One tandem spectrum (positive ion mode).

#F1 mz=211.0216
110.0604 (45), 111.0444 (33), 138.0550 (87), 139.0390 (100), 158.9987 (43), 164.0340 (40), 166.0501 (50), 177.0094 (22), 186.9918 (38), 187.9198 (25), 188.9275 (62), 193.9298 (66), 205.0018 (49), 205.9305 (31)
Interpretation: Ion formula C7H8NaO6+; adduct and structure open. Another ion of the same compound would help confirm this. Much of the strong signal is not assigned to this ion. Observed at 0.7 min.

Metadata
Species: Zea mays
MS platform: Q-Exactive
Sample metadata: method: Q-Exactive LC-MS/MS
Project: 3D-Maize I
MassIVE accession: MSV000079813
